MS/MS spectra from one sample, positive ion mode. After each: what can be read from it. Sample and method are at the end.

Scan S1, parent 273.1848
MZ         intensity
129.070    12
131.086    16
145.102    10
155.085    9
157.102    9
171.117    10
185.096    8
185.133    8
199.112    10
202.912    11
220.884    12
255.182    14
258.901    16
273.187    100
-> Main product ions: 171.117 C13H15+, 145.102 C11H13+, 131.086 C10H11+, 129.070 C10H9+. Ion formula C18H25O2+; adduct and structure open. Observed at 9.7 min. CE 32.

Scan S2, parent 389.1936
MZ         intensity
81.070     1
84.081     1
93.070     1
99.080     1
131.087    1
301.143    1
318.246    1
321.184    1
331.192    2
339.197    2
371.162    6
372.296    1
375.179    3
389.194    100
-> Low-mass fragments fit 93.070 C7H9+, 84.081 C5H10N+, 81.070 C6H9+. Observed at 9.7 min. CE 32.

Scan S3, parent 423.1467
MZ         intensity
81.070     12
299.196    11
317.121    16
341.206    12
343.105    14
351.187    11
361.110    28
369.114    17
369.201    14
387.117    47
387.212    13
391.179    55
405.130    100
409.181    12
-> Low-mass fragments fit 81.070 C6H9+. The spectrum may be mixed. Observed at 9.7 min. CE 32.

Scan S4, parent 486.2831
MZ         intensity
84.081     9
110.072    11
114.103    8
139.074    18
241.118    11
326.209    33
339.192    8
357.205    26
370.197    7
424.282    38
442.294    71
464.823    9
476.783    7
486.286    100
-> Mass differences fit CO2 to 442.294. Ion C26H41NNaO6+, likely [M+Na]+ of C26H41NO6; structure open. Observed at 9.7 min. CE 32.

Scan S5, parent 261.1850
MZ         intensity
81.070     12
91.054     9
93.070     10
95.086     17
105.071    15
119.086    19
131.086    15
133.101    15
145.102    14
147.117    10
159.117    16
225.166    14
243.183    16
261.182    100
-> Low-mass fragments fit 159.117 C12H15+, 147.117 C11H15+, 145.102 C11H13+, 133.101 C10H13+, 131.086 C10H11+, 119.086 C9H11+, 95.086 C7H11+, 81.070 C6H9+. The spectrum may be mixed. Observed at 9.7 min. CE 32.

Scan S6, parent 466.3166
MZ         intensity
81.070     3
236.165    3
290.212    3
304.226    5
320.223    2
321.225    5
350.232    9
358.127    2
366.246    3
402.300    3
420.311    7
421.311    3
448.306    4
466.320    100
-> Mass differences fit H2O to 448.306, CH2O2 to 420.311. Low-mass fragments fit 81.070 C6H9+. Observed at 9.8 min. CE 32.

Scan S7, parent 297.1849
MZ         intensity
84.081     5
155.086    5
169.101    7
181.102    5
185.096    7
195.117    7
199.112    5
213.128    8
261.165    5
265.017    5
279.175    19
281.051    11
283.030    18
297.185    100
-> Mass differences fit H2O to 279.175, 2 H2O to 261.165. Low-mass fragments fit 169.101 C13H13+, 155.086 C12H11+, 84.081 C5H10N+. Often a marker: 84.081 (lysine or pipecolate immonium); isomers are possible. Observed at 9.8 min. CE 32.

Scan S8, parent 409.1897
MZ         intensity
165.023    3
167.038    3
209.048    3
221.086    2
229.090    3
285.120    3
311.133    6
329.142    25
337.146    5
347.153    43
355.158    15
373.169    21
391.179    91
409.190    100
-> Reads as metal adduct ion. Observed at 9.8 min. CE 32.

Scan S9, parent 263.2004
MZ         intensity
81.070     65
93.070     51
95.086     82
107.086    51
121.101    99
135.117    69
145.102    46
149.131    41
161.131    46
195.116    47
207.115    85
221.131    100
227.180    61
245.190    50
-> Mass differences fit H2O to 245.190, 2 H2O to 227.180. Main product ions: 135.117 C10H15+, 121.101 C9H13+, 95.086 C7H11+, 81.070 C6H9+. Ion formula C17H27O2+; adduct and structure open. Observed at 9.8 min. CE 32.

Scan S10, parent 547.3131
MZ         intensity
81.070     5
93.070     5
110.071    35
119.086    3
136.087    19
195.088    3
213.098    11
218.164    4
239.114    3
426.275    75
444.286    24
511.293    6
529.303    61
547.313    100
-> Mass differences fit H2O to 529.303. Ion C28H43N4O7+, likely [M+H]+ of C28H42N4O7; structure open. Observed at 9.8 min. CE 32.

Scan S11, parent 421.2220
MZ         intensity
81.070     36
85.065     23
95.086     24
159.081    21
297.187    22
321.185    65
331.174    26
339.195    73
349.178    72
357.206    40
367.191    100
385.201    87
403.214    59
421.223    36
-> Mass differences fit 2 H2O to 385.201, 3 H2O to 367.191, CH2O2 + H2O to 357.206. Best ion formula, uncertain: C23H33O7+. Observed at 9.8 min. CE 32.
Possible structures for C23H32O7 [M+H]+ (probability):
Strophadogenin, CC12CCC3C(CCC4(O)CC(O)CCC34C=O)C1(O)CC(O)C2C1=CC(=O)OC1 4%
CC12CCC3C(CCC4(O)CC(O)CCC34C(=O)O)C1(O)CCC2C1=CC(=O)OC1 3%
CC12C(O)CC3C(CCC4(O)CC(O)CCC34C=O)C1(O)CCC2C1=CC(=O)OC1 3%
other 90%

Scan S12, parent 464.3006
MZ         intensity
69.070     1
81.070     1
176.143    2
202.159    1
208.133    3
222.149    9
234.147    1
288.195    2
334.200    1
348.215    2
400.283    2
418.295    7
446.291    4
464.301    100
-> Mass differences fit H2O to 446.291, CH2O2 to 418.295. Assigned ions: 418.295 C25H40NO4+, 222.149 C13H20NO2+. Ion C26H42NO6+, likely [M+H]+ of C26H41NO6; structure open. Observed at 9.8 min. CE 32.

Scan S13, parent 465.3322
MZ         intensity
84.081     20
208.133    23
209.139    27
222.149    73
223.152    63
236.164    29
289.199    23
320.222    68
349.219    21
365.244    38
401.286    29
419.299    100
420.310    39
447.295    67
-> Mass differences fit CH3NO to 420.310. Low-mass fragments fit 84.081 C5H10N+. Often a marker: 84.081 (lysine or pipecolate immonium); isomers are possible. The spectrum may be mixed. Observed at 9.8 min. CE 32.

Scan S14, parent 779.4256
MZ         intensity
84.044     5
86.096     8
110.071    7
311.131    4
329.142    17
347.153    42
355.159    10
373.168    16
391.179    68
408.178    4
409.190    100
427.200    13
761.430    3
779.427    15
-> Low-mass fragments fit 110.071 C5H8N3+, 86.096 C5H12N+, 84.044 C4H6NO+. Observed at 9.8 min. CE 32.

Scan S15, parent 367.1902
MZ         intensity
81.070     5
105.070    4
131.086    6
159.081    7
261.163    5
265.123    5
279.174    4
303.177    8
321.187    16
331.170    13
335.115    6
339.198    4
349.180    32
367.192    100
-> Mass differences fit H2O to 349.180, 2 H2O to 331.170. Low-mass fragments fit 131.086 C10H11+, 105.070 C8H9+, 81.070 C6H9+. Observed at 9.8 min. CE 32.

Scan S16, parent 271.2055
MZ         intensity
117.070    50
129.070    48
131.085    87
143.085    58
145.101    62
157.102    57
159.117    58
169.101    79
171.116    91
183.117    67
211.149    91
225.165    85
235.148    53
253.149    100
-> Mass differences fit C2H6O to 225.165. Main product ions: 225.165 C17H21+, 171.116 C13H15+, 131.085 C10H11+. Ion formula C19H27O+; adduct and structure open. Observed at 9.8 min. CE 32.

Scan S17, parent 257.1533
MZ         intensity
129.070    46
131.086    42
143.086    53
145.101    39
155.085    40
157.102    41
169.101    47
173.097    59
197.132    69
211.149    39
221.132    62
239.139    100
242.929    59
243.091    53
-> Mass differences fit 2 H2O to 221.132, C2H4O2 to 197.132. Low-mass fragments fit 169.101 C13H13+, 157.102 C12H13+, 155.085 C12H11+, 145.101 C11H13+, 143.086 C11H11+, 131.086 C10H11+, 129.070 C10H9+. Observed at 9.8 min. CE 32.

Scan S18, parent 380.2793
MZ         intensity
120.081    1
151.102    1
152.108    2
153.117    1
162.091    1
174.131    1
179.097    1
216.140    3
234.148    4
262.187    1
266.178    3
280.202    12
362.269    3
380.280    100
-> Mass differences fit H2O to 362.269. Main product ions: 362.269 C22H36NO3+, 162.091 C10H12NO+, 152.108 C9H14NO+, 120.081 C8H10N+. Best ion formula, uncertain: C22H38NO4+. Observed at 9.8 min. CE 32.

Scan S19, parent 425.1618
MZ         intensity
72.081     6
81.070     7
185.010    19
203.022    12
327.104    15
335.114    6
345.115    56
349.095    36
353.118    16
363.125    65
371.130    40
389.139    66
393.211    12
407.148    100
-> Mass differences fit 3 H2O to 371.130. Low-mass fragments fit 81.070 C6H9+, 72.081 C4H10N+. Observed at 9.8 min. CE 32.

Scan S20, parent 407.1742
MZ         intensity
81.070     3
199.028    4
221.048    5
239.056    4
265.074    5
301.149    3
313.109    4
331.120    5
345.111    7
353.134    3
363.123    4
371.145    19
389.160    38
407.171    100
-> Low-mass fragments fit 81.070 C6H9+. Observed at 9.8 min. CE 32.

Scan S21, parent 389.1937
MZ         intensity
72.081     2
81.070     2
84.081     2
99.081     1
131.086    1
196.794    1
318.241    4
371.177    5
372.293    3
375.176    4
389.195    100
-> Low-mass fragments fit 131.086 C10H11+, 84.081 C5H10N+, 81.070 C6H9+, 72.081 C4H10N+. Often a marker: 84.081 (lysine or pipecolate immonium); isomers are possible. Observed at 9.8 min. CE 32.

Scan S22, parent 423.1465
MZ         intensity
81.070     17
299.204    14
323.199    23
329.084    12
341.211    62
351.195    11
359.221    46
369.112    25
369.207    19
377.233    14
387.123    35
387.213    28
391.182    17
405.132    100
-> Low-mass fragments fit 81.070 C6H9+. The spectrum may be mixed. Observed at 9.8 min. CE 32.

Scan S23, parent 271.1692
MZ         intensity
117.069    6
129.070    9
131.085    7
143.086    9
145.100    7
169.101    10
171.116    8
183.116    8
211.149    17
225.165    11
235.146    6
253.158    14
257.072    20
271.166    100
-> Mass differences fit CH2O2 to 225.165, C2H4O2 to 211.149. Low-mass fragments fit 169.101 C13H13+, 143.086 C11H11+, 129.070 C10H9+, 117.069 C9H9+. Observed at 9.8 min. CE 32.

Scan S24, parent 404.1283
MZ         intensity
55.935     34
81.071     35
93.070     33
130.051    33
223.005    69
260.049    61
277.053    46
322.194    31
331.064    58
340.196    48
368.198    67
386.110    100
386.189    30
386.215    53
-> Likely iron adduct ion: FeC17H31NO4Cl+. A better scan would help confirm this. Observed at 9.8 min. CE 32.

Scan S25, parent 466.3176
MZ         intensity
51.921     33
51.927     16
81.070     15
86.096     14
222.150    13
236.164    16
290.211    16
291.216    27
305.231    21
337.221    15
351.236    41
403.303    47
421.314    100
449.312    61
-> Ion formula C26H44NO6+; adduct and structure open. A better scan would help confirm this. Observed at 9.8 min. CE 32.

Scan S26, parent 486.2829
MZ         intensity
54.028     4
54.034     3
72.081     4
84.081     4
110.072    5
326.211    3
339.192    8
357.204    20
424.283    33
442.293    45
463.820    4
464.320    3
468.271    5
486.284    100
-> Mass differences fit CO2 to 442.293. Fragments: 468.271 C26H39NNaO5+, 442.293 C25H41NNaO4+, 424.283 C25H39NNaO3+, 357.204 C20H30NaO4+, 339.192 C20H28NaO3+, 72.081 C4H10N+. Ion C26H41NNaO6+, likely [M+Na]+ of C26H41NO6; structure open. Observed at 9.8 min. CE 32.

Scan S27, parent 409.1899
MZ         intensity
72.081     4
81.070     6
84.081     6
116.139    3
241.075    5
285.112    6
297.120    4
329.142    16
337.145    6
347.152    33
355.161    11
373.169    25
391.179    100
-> Reads as metal adduct ion. The spectrum may be mixed. Observed at 9.8 min. CE 32.

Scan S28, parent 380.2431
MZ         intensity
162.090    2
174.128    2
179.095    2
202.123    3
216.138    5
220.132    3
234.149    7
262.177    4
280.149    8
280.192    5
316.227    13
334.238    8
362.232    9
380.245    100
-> Mass differences fit H2O to 362.232, CH2O2 to 334.238, CH2O2 + H2O to 316.227. Fragment formulas: 362.232 C21H32NO4+, 316.227 C20H30NO2+. Ion C21H34NO5+, likely [M+H]+ of C21H33NO5; structure open. Observed at 9.8 min. CE 32.

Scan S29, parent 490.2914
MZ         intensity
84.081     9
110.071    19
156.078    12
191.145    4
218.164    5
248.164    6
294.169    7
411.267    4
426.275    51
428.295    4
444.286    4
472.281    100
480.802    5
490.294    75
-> Mass differences fit H2O to 472.281, CH2O2 + H2O to 426.275. Assigned ions: 472.281 C26H38N3O5+, 426.275 C25H36N3O3+, 110.071 C5H8N3+. Ion C26H40N3O6+, likely [M+H]+ of C26H39N3O6; structure open. Observed at 9.8 min. CE 32.

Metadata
Source: Homo sapiens
MS platform: Thermo Q Exactive HF-X Orbitrap
Run details: material: seminal plasma; clinical group: low semen quality; birth outcome: Live birth; seminal quality: LSQ; chromatography: Reversed phase; Acquity UPLC HSS T3 C18 (100 x 2.1mm, 1.8um)
Study: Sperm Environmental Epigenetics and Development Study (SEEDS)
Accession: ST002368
